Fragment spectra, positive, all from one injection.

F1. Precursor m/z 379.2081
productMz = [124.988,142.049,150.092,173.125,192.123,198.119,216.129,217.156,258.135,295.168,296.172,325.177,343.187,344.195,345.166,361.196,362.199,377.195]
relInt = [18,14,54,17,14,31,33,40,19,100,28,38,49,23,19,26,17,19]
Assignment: Assigned ions: 343.187 C16H27N2O6+, 150.092 C9H12NO+. Tentative composition C16H31N2O8+. Confidence 0.57. It comes off at 1.8 min.

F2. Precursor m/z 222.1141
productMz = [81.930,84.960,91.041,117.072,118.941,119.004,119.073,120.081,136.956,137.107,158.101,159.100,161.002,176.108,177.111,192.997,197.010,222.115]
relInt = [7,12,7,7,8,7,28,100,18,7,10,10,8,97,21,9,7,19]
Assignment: Fragments: 176.108 C11H14NO+, 120.081 C8H10N+. Ion C12H16NO3+, likely [M+H]+ of C12H15NO3; structure open. Confidence 0.82. It comes off at 1.8 min.

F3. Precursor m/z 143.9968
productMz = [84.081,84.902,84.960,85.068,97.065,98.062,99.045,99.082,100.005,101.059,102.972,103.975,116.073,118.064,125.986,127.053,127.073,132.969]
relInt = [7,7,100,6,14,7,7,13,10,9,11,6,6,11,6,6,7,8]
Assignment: No annotation. It comes off at 1.7 min.

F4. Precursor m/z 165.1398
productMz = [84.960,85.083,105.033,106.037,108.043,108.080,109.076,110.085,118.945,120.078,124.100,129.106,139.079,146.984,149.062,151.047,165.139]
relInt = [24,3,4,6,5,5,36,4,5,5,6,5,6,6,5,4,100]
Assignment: Tentative composition C10H17N2+. This spectrum alone may not be enough to confirm it. It comes off at 1.8 min.

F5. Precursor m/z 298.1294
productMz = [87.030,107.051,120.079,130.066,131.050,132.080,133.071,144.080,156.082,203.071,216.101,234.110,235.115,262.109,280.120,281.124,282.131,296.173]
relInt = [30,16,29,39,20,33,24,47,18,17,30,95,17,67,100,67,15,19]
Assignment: Assigned ions: 262.109 C14H16NO4+, 144.080 C10H10N+, 130.066 C9H8N+. The ion is C14H20NO6+. It comes off at 1.7 min.

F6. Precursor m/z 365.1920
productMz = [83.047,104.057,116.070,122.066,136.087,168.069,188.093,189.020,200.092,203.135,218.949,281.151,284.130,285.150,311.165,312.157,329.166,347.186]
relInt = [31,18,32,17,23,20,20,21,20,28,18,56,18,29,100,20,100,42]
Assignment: Fragments with one fitting formula: 136.087 C7H10N3+. It comes off at 1.8 min.

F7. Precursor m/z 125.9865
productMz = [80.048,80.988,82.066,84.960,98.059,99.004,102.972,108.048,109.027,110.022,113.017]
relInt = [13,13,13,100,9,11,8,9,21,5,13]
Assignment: Reads as inorganic or metal-containing ion. This scan alone may not settle the call. Confidence 0.77. It comes off at 1.9 min.

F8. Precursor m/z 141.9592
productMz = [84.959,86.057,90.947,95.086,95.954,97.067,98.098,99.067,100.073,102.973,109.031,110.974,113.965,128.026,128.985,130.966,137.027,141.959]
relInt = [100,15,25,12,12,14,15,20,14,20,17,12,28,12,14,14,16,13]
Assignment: Tentative composition C4NO3S+. Another ion of the same compound would help confirm this. Some main peaks are unassigned, so the spectrum may be mixed. It comes off at 1.8 min.

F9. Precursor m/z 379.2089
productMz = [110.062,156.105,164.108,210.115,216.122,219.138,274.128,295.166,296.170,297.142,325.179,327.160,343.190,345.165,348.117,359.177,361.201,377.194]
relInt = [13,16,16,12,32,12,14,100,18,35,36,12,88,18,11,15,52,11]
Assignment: Tentative composition C16H31N2O8+. This scan alone may not settle the call. It comes off at 1.8 min.

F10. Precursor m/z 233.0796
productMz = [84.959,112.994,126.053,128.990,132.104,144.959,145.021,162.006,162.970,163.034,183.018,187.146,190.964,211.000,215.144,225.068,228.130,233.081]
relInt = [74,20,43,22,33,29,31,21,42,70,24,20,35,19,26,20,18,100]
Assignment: Unassigned. It comes off at 1.7 min.

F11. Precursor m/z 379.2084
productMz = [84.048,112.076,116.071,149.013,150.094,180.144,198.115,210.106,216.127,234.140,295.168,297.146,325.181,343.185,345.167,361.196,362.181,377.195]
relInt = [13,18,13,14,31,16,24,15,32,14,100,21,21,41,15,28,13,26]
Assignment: The ion is C16H31N2O8+. This scan alone may not settle the call. It comes off at 1.9 min.

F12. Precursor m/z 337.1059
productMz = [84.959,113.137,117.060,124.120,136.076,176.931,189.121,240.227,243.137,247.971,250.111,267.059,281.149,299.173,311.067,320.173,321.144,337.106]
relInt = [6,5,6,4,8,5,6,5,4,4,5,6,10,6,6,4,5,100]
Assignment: No confident match or formula. It comes off at 1.8 min.

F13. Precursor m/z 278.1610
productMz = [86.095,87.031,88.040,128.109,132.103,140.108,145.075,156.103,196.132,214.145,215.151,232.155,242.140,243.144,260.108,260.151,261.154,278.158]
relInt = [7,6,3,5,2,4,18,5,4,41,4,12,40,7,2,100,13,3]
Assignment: The ion is C12H24NO6+. This scan alone may not settle the call. It comes off at 1.8 min.

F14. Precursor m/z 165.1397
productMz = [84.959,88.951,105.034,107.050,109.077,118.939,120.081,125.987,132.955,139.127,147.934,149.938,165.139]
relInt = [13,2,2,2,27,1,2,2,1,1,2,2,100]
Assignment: Tentative composition C10H17N2+. This spectrum alone may not be enough to confirm it. Confidence 0.62. It comes off at 1.9 min.

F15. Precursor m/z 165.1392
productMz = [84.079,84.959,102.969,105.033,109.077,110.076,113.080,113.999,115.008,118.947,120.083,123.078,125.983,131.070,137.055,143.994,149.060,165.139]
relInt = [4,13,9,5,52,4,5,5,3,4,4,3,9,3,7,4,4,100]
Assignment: Tentative composition C10H17N2+. Confidence 0.62. It comes off at 1.8 min.

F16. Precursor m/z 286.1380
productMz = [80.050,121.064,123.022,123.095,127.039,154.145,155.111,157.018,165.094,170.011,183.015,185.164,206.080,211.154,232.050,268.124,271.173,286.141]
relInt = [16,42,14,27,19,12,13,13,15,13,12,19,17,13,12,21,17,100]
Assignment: Fragments with one fitting formula: 80.050 C5H6N+. It comes off at 1.9 min.

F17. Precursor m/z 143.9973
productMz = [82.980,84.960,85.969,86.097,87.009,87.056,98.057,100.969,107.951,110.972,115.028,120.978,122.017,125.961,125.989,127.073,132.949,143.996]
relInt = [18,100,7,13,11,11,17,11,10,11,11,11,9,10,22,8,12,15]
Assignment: Unknown. It comes off at 1.8 min.

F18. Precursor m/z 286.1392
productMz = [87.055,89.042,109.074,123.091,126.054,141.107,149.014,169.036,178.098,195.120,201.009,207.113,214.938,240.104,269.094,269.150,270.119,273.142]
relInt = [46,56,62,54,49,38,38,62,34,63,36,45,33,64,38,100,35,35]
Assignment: Fragments with one fitting formula: 123.091 C7H11N2+, 87.055 C3H7N2O+. It comes off at 1.7 min.

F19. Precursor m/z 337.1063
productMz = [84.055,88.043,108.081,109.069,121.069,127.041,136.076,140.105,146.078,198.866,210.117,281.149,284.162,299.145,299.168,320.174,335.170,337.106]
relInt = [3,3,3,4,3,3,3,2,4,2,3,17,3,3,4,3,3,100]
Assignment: The ion is C18H18NaO5+. Another ion of the same compound would help confirm this. It comes off at 1.8 min.

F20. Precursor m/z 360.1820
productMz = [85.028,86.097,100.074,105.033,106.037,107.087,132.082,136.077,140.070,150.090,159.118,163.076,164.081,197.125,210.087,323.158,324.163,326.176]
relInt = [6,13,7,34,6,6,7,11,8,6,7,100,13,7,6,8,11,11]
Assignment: Assigned ions: 163.076 C10H11O2+, 86.097 C5H12N+. The ion is C20H26NO5+. Confidence 0.98. It comes off at 1.8 min.
Ranked candidates for C20H22O5 [M+NH4]+: Di(propylene glycol) dibenzoate, CC(COCC(C)OC(=O)c1ccccc1)OC(=O)c1ccccc1 (0.30); 3-(2-benzoyloxypropoxy)propyl benzoate, CC(COCCCOC(=O)c1ccccc1)OC(=O)c1ccccc1 (0.17); 2-(2-benzoyloxypropoxy)propyl benzoate, CC(COC(=O)c1ccccc1)OCC(C)OC(=O)c1ccccc1 (0.10); something else (0.43)

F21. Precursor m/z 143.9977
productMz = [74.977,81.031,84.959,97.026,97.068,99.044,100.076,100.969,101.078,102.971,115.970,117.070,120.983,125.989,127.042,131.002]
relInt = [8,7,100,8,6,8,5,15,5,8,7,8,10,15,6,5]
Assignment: Reads as calcium adduct ion (CaC3H6NO3+). Confidence 0.81. It comes off at 1.7 min.

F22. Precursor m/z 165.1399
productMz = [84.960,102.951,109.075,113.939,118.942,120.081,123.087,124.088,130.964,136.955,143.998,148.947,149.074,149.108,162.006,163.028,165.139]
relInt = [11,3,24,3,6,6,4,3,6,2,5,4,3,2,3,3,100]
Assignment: Mass differences fit C2H7N to 120.081. Fragments with one fitting formula: 149.108 C9H13N2+, 120.081 C8H10N+. It comes off at 1.9 min.

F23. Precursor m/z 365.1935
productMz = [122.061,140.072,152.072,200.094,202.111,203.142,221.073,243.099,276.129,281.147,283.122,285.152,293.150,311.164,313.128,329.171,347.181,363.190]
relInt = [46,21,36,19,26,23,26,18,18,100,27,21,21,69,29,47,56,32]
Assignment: Mass differences fit H2O to 347.181, 2 H2O to 329.171. Fragments with one fitting formula: 152.072 C8H10NO2+, 122.061 C7H8NO+. It comes off at 1.8 min.

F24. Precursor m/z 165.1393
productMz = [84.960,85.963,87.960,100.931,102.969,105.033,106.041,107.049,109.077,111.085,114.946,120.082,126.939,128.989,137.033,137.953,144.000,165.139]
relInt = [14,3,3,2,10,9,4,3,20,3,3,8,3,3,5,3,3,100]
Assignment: Peaks explained: 120.082 C8H10N+, 109.077 C6H9N2+. Tentative composition C10H17N2+. It comes off at 1.9 min.

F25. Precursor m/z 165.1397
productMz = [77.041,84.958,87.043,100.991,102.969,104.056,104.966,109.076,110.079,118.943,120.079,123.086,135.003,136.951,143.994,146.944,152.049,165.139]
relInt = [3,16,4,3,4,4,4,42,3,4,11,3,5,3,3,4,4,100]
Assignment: Tentative composition C10H17N2+. This spectrum alone may not be enough to confirm it. Confidence 0.72. It comes off at 1.9 min.

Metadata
Sample origin: Homo sapiens
Mass spectrometer: maXis
Sample: treatment: antibiotic use: <1 month; cesarean delivery: No; clinical group: rotavirus vaccine responder; extract: 90% ethanol; material: stool
Title: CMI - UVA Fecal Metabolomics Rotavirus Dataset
Tags: CMI, GNPS, Fecal, Metabolomics
